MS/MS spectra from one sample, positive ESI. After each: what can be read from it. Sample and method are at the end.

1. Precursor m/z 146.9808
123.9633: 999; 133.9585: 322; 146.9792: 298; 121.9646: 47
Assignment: Reads as inorganic or metal-containing ion. Confidence 0.80. Retention 584 s.

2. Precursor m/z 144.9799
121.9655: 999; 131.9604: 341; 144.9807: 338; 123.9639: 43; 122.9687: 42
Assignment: Reads as inorganic or metal-containing ion. Confidence 0.80. Retention 581 s.

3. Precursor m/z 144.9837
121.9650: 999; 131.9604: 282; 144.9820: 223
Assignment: Best ion formula, uncertain: C5H2N2NaS+. This spectrum alone may not be enough to confirm it. Some main peaks are unassigned, so the spectrum may be mixed. Retention 564 s.

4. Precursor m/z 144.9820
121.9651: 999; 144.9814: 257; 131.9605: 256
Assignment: Reads as inorganic or metal-containing ion. Confidence 0.80. Retention 565 s.

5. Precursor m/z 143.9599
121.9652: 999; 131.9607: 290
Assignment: Reads as inorganic or metal-containing ion. A better scan would help confirm this. Confidence 0.58. Retention 589 s.

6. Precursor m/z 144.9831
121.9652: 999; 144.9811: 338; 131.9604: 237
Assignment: Best ion formula, uncertain: C5H2N2NaS+. A better scan would help confirm this. Some main peaks are unassigned, so the spectrum may be mixed. Retention 563 s.

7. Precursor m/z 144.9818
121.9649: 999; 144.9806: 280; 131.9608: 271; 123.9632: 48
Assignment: Reads as inorganic or metal-containing ion. Confidence 0.80. Retention 567 s.

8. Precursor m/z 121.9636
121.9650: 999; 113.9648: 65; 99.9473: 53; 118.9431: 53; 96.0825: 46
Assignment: Reads as inorganic or metal-containing ion. Confidence 0.65. Retention 579 s.
